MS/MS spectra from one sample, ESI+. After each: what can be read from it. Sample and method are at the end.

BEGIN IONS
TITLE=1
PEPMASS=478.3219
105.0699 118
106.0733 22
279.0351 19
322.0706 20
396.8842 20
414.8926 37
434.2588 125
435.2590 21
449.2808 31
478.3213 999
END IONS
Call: Tentative composition C33H40N3+. Retention time: 4.8 min.

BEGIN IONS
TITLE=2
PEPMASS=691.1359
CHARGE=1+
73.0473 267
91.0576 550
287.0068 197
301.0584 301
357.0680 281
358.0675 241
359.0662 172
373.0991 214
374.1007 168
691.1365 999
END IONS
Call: Not annotated. Retention time: 7.4 min.

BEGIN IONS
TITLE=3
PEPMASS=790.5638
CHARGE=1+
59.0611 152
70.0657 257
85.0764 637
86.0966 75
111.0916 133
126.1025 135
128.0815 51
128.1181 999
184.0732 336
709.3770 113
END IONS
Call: Low-mass fragments fit 128.1181 C6H14N3+, 128.0815 C5H10N3O+, 126.1025 C6H12N3+, 111.0916 C6H11N2+, 86.0966 C5H12N+, 85.0764 C4H9N2+, 70.0657 C4H8N+, 59.0611 C2H7N2+. Retention time: 7.3 min.

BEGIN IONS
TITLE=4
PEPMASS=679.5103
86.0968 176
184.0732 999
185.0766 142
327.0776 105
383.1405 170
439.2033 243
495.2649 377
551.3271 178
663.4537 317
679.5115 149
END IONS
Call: The ion is C36H73NO8P+. The selected precursor is its M+1 isotope peak. Retention time: 7.4 min.

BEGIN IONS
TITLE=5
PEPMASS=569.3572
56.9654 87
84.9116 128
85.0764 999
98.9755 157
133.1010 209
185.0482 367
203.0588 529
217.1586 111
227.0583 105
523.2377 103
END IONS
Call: Low-mass fragments fit 133.1010 C10H13+, 85.0764 C4H9N2+. Retention time: 5.5 min.

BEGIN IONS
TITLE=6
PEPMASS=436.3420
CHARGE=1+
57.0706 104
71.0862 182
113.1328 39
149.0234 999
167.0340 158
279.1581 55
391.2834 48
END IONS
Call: C26H46NO4+; most likely C26H42O4 as [M+NH4]+. No structure assigned. Likely class: Benzene and substituted derivatives. Retention time: 6.7 min.
Fragment ions: 57.0706: C4H9+; 71.0862: C5H11+; 149.0234: C8H5O3+; 167.0340: C8H7O4+; 391.2834: C24H39O4+ loss of C2H7N
Possible structures for C26H42O4 [M+NH4]+ (probability): Dinonyl phthalate, CCCCCCCCCOC(=O)c1ccccc1C(=O)OCCCCCCCCC, p=11%; Octyl decyl phthalate, CCCCCCCCCCOC(=O)c1ccccc1C(=O)OCCCCCCCC, p=5%; 1-O-heptyl 2-O-undecyl benzene-1,2-dicarboxylate, CCCCCCCCCCCOC(=O)c1ccccc1C(=O)OCCCCCCC, p=4%; bis(2-ethylheptyl) benzene-1,2-dicarboxylate, CCCCCC(CC)COC(=O)c1ccccc1C(=O)OCC(CC)CCCCC, p=3%; something else, p=77%

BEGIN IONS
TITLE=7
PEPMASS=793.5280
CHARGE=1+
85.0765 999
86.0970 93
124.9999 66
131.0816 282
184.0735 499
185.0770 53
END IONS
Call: Low-mass fragments fit 131.0816 C5H11N2O2+, 86.0970 C5H12N+, 85.0765 C4H9N2+. Retention time: 8.0 min.

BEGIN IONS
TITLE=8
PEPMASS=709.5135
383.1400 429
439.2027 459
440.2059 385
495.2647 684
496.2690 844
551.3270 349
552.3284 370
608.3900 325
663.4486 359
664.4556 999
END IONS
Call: Mass differences fit C2H7N to 664.4556. Retention time: 7.4 min.

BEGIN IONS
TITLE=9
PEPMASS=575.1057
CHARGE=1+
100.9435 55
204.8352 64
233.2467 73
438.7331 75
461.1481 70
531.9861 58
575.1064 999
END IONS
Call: Reads as inorganic or metal-containing ion. Retention time: 6.1 min.

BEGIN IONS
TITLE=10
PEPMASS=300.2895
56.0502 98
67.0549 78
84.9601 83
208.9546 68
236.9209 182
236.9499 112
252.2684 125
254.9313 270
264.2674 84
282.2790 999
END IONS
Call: C18H38NO2+; most likely C18H37NO2 as [M+H]+. No structure assigned. Retention time: 4.2 min.
Fragment ions: 56.0502: C3H6N+; 67.0549: C5H7+; 252.2684: C17H34N+ loss of CH4O2; 282.2790: C18H36NO+ loss of H2O

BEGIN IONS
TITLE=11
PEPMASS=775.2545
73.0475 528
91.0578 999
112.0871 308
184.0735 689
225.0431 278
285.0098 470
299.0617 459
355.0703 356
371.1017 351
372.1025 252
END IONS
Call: Reads as siloxane background ion. Retention time: 8.0 min.

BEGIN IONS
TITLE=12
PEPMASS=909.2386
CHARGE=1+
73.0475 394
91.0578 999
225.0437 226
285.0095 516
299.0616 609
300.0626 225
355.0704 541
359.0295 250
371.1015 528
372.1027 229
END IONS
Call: Reads as siloxane background ion. Retention time: 8.2 min.

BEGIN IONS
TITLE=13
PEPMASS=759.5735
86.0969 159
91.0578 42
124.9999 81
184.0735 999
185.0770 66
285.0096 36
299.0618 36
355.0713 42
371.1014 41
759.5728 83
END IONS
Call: Lipid PC 34:2 (C42H80NO8P, [M+H]+); chains and positions are not fixed. The selected precursor is its M+1 isotope peak. Retention time: 7.8 min.

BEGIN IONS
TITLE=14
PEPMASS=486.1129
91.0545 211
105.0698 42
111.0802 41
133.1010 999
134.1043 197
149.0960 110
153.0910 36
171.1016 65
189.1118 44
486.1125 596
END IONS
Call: Low-mass fragments fit 133.1010 C10H13+, 91.0545 C7H7+. Retention time: 5.5 min.

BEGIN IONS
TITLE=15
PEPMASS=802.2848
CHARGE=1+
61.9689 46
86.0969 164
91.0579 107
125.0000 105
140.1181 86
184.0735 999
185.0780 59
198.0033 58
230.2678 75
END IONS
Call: Low-mass fragments fit 140.1181 C7H14N3+, 86.0969 C5H12N+. Retention time: 8.0 min.

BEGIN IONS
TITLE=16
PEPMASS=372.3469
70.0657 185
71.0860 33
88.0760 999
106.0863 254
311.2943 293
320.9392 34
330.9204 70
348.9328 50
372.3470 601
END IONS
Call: C22H46NO3+; most likely C22H45NO3 as [M+H]+. No structure assigned. Likely class: Fatty Acyls. Retention time: 5.3 min.
Fragment ions: 70.0657: C4H8N+; 88.0760: C4H10NO+; 106.0863: C4H12NO2+; 311.2943: C20H39O2+ loss of C2H7NO; 372.3470: C22H46NO3+ (precursor)
Possible structures for C22H45NO3 [M+H]+ (probability): N,N-bis(2-hydroxyethyl)octadecanamide, CCCCCCCCCCCCCCCCCC(=O)N(CCO)CCO, p=30%; 2-(2-hydroxyethylamino)ethyl octadecanoate, CCCCCCCCCCCCCCCCCC(=O)OCCNCCO, p=7%; something else, p=63%

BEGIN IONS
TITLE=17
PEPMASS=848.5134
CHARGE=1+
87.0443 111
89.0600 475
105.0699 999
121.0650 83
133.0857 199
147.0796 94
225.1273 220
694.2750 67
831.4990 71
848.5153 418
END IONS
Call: C46H74NO13+; most likely C46H70O13 as [M+NH4]+. No structure assigned. Retention time: 4.8 min.
Fragment ions: 87.0443: C4H7O2+; 105.0699: C8H9+; 121.0650: C8H9O+; 225.1273: C16H17O+; 848.5153: C46H74NO13+ (precursor)
Possible structures for C46H70O13 [M+NH4]+ (probability): CC(OCCOCCOCCOCCOCCOCCOCCOCCOCCOCCOCCOCCOc1ccc(C(C)c2ccccc2)cc1)c1ccccc1 (in silico), p=11%; something else, p=89%

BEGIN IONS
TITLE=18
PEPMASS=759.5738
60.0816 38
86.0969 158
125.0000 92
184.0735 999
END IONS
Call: Probably PC 34:2, C42H80NO8P, as [M+H]+. The selected precursor is its M+1 isotope peak. Retention time: 6.5 min.

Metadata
Organism or sample type: Homo sapiens
Sample metadata: method: positive mode LC-MS, Q Exactive; material: cancer cell extract; treatment: sham control
Dataset: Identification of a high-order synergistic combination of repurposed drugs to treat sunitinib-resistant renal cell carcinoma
Tags: cancer cells
